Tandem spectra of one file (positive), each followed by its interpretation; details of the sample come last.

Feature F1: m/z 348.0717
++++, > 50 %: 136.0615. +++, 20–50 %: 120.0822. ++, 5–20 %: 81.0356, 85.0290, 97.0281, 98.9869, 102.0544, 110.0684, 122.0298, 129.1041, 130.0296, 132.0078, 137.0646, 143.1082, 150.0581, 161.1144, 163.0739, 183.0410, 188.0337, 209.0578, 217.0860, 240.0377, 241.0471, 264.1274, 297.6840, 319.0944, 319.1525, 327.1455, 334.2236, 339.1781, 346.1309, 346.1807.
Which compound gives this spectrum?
Ion formula probably C10H15N5O7P+. This spectrum alone may not be enough to confirm it. Retention 3.3 min.

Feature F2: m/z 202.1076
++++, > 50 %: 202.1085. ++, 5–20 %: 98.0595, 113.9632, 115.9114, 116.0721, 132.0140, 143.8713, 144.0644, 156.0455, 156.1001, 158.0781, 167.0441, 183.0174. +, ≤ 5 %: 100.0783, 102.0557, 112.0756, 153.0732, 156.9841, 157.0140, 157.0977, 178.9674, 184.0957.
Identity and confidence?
C9H16NO4+; most likely C9H15NO4 as [M+H]+. No structure assigned. Retention 3.3 min.

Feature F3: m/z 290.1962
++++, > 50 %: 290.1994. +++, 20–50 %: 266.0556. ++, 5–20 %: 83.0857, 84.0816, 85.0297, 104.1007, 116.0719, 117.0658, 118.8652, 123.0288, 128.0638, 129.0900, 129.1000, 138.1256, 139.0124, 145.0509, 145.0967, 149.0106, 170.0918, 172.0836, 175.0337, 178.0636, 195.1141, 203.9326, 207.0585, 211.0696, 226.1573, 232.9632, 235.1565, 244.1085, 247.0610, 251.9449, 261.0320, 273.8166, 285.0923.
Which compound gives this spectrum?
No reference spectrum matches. Formula: undetermined. Low-mass fragments fit 116.0719 C5H10NO2+, 85.0297 C4H5O2+, 84.0816 C5H10N+, 83.0857 C6H11+. Retention 3.3 min.

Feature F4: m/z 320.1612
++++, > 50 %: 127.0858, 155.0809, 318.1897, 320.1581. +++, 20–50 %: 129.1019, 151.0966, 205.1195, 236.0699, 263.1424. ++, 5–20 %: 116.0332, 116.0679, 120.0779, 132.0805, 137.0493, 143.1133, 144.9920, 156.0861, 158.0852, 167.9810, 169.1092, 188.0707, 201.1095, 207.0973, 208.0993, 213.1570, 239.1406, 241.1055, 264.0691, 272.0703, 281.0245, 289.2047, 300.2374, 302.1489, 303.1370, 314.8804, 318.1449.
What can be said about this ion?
Ion formula probably C16H22N3O4+. Retention 3.4 min.

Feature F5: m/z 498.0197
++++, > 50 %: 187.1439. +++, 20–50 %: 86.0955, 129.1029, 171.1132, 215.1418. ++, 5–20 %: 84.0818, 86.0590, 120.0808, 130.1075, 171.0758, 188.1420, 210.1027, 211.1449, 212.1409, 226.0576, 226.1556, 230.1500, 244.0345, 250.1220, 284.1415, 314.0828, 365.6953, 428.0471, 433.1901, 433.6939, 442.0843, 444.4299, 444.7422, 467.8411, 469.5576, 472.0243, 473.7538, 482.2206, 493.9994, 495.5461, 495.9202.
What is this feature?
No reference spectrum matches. Formula: undetermined. Low-mass fragments fit 120.0808 C8H10N+, 86.0955 C5H12N+, 86.0590 C4H8NO+, 84.0818 C5H10N+. Retention 3.4 min.

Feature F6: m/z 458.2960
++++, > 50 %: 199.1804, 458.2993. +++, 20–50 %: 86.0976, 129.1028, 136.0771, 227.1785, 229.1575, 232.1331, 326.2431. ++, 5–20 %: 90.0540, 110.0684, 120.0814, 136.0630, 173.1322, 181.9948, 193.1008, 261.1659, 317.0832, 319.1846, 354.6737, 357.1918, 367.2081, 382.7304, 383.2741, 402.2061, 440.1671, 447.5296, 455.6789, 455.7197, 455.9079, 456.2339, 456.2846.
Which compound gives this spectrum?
C21H40N5O6+; most likely C21H39N5O6 as [M+H]+. No structure assigned. This scan alone may not settle the call. Retention 3.4 min.
Peaks:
  458.2993: C21H40N5O6+ (precursor)
  326.2431: C17H32N3O3+
  319.1846: C14H27N2O6+
  232.1331: C14H18NO2+
  229.1575: C16H21O+
  227.1785: C17H23+
  199.1804: C11H23N2O+
  193.1008: C15H13+
  173.1322: C13H17+
  129.1028: C6H13N2O+
  120.0814: C8H10N+
  90.0540: C3H8NO2+
  86.0976: C5H12N+

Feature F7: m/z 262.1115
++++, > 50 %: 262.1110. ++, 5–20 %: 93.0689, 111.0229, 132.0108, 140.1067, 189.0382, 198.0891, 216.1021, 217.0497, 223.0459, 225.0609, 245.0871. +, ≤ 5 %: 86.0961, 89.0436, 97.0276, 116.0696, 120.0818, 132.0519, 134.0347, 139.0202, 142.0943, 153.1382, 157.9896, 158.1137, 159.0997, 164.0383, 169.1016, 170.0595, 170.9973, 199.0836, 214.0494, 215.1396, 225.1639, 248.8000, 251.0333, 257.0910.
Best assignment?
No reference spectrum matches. Formula: undetermined. Low-mass fragments fit 169.1016 C13H13+, 120.0818 C8H10N+, 116.0696 C5H10NO2+, 86.0961 C5H12N+. Retention 3.4 min.

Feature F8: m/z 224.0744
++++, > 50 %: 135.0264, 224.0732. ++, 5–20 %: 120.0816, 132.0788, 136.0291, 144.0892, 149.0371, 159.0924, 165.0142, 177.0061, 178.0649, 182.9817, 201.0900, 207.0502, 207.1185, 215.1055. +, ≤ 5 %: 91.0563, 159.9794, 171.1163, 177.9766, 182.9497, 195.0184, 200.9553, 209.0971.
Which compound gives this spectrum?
Ion formula probably C11H14NO2S+. Retention 3.5 min.

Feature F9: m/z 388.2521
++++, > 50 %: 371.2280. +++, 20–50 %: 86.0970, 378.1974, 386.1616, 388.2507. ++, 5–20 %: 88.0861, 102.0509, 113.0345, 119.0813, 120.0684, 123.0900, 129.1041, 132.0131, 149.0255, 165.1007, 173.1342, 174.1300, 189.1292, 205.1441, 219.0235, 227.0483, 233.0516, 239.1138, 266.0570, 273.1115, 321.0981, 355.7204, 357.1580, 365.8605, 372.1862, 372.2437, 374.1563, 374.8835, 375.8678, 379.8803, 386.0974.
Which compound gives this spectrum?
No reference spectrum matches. Formula: undetermined. Low-mass fragments fit 88.0861 C3H10N3+, 86.0970 C5H12N+. Retention 3.5 min.

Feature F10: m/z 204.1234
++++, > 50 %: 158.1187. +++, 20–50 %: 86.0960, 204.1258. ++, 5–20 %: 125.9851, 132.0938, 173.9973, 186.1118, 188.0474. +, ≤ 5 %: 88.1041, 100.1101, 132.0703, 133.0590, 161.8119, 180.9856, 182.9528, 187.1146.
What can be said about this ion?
Ion formula C9H18NO4+; adduct and structure open. Class: Carboxylic acids and derivatives. This scan alone may not settle the call. Retention 3.7 min.
Peaks:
  186.1118: C9H16NO3+
  158.1187: C8H16NO2+
  86.0960: C5H12N+

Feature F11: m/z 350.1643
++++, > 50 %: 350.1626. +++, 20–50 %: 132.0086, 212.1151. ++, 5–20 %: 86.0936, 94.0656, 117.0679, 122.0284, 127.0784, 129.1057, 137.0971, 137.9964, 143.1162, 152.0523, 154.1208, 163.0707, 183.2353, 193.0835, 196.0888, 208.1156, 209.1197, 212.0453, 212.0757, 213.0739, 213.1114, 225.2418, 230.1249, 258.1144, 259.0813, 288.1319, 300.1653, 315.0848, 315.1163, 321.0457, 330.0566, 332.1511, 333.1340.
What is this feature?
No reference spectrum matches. Formula: undetermined. Low-mass fragments fit 137.0971 C9H13O+, 94.0656 C6H8N+. Retention 3.7 min.

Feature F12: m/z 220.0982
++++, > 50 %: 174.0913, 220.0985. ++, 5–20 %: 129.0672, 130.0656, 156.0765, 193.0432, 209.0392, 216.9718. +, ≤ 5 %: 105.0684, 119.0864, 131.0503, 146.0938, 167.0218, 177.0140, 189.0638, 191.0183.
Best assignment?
Ion formula probably C12H14NO3+. This scan alone may not settle the call. Retention 3.8 min.
Peaks:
  220.0985: C12H14NO3+ (precursor)
  174.0913: C11H12NO+
  131.0503: C9H7O+
  130.0656: C9H8N+
  119.0864: C9H11+
  105.0684: C8H9+

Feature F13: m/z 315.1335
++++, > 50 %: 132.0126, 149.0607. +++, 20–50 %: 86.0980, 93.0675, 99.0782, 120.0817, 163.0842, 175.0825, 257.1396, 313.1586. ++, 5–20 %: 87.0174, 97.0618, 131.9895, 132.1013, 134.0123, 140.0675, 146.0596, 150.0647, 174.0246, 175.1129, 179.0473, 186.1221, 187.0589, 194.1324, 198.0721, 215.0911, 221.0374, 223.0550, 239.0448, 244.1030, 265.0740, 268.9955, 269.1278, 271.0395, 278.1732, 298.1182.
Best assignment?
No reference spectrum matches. Formula: undetermined. Neutral losses: CH2O2 to 269.1278. Low-mass fragments fit 120.0817 C8H10N+. Retention 3.9 min.

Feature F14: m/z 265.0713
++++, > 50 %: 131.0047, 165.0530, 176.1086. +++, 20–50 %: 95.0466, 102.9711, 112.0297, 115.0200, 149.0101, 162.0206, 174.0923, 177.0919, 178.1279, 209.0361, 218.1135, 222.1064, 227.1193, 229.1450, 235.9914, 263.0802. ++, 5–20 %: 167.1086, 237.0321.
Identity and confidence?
Ion formula C12H10N4NaO2+; adduct and structure open. Another ion of the same compound would help confirm this. Retention 4.3 min.

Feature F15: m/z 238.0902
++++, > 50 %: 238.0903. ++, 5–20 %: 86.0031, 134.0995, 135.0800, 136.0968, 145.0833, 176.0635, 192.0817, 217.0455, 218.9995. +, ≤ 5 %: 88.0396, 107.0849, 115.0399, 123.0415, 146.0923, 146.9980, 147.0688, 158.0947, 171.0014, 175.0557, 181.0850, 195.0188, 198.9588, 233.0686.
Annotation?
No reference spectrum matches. Formula: undetermined. Low-mass fragments fit 136.0968 C5H14NO3+, 88.0396 C3H6NO2+. Retention 4.3 min.

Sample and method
Organism: Mus musculus
Mass spectrometer: Bruker impact HD (Q-TOF)
Preparation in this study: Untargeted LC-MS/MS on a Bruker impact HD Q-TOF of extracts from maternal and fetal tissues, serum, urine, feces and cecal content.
This injection: material: fetal liver; time: embryonic day 17.5
Dataset: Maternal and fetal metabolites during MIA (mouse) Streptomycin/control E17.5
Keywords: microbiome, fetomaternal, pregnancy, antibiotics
